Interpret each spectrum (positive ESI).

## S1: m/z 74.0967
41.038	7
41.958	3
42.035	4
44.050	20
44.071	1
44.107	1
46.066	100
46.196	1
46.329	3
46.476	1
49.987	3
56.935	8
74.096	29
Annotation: The ion is C4H12N+. Class: Organonitrogen compounds. Possibly formed in the source.

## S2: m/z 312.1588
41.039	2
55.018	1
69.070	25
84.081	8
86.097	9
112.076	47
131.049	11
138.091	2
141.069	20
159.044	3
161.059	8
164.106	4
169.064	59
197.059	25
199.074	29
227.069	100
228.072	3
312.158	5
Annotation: Likely Piperettine, O=C(C=CC=CC=Cc1ccc2c(c1)OCO2)N1CCCCC1 (C19H21NO3, [M+H]+). Class: Benzodioxoles.
Ranked candidates for C19H21NO3 [M+H]+: Piperettine, O=C(C=CC=CC=Cc1ccc2c(c1)OCO2)N1CCCCC1 (0.72); none of these (0.28)

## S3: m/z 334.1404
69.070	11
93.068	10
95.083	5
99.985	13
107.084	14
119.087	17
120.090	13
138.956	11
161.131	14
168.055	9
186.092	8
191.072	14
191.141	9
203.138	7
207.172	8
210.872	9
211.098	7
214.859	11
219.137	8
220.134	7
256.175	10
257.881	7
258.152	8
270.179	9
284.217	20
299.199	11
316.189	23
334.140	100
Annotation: By mass alone: 69.070 C5H9+.

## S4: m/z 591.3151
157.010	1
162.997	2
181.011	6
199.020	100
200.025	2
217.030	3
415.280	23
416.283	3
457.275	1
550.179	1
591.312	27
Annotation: Tentatively chenodeoxycholoyl-24-O-(beta-glucuronate), CC(CCC(=O)OC1OC(C(=O)O)C(O)C(O)C1O)C1CCC2C3C(O)CC4CC(O)CCC4(C)C3CCC12C or a related isomer (C30H48O10, [M+Na]+). Class: Steroids and steroid derivatives.
Ranked candidates for C30H48O10 [M+Na]+: chenodeoxycholoyl-24-O-(beta-glucuronate), CC(CCC(=O)OC1OC(C(=O)O)C(O)C(O)C1O)C1CCC2C3C(O)CC4CC(O)CCC4(C)C3CCC12C (0.24); CC(CCC(=O)O)C1CCC2C3C(O)CC4CC(OC5OC(C(=O)O)C(O)C(O)C5O)CCC4(C)C3CCC12C (0.07); hyodeoxycholoyl-24-O-(beta-glucuronate), CC(CCC(=O)OC1OC(C(=O)O)C(O)C(O)C1O)C1CCC2C3CC(O)C4CC(O)CCC4(C)C3CCC12C (0.06); hyodeoxycholate 6-O-(beta-glucuronate), CC(CCC(=O)O)C1CCC2C3CC(OC4OC(C(=O)O)C(O)C(O)C4O)C4CC(O)CCC4(C)C3CCC12C (0.05); none of these (0.58)

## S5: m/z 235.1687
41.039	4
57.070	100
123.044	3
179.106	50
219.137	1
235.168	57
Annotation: Likely 3,5-Ditert-butyl-4-hydroxybenzaldehyde, CC(C)(C)c1cc(C=O)cc(C(C)(C)C)c1O (C15H22O2, [M+H]+).
Ranked candidates for C15H22O2 [M+H]+: 3,5-Ditert-butyl-4-hydroxybenzaldehyde, CC(C)(C)c1cc(C=O)cc(C(C)(C)C)c1O (0.88); 3,5-Di-tert-butylsalicylaldehyde, CC(C)(C)c1cc(C=O)c(O)c(C(C)(C)C)c1 (0.06); none of these (0.06)

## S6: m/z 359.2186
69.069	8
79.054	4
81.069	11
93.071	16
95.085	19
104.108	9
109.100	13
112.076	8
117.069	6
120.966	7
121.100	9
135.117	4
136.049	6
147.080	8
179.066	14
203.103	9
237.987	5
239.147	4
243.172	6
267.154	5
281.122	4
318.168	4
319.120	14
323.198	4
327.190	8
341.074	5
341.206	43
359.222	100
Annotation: Ion formula probably C20H32NaO4+.
Ranked candidates for C20H32O4 [M+Na]+: PGB1, CCCCCC(O)C=CC1=C(CCCCCCC(=O)O)C(=O)CC1 (0.23); none of these (0.77)

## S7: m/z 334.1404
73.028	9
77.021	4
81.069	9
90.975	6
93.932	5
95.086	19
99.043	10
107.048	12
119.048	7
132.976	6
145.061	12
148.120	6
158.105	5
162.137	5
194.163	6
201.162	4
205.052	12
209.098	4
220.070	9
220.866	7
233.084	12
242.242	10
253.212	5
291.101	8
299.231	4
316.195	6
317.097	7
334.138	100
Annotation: Candidate ion formulas, none certain: C16H20N3O5+ 0.18. By mass alone: 95.086 C7H11+, 73.028 C3H5O2+.

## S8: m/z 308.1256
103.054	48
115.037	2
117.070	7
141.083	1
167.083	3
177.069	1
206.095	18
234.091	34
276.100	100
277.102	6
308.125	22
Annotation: C19H18NO3+; most likely C19H17NO3 as [M+H]+. No structure assigned.

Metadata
Organism or sample type: Homo sapiens
Instrument: 6545 Q-TOF LC/MS
Study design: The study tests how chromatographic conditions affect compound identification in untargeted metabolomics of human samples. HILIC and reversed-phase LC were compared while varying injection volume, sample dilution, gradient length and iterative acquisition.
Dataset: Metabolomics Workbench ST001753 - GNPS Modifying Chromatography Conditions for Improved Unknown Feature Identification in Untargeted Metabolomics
Tags: GNPS
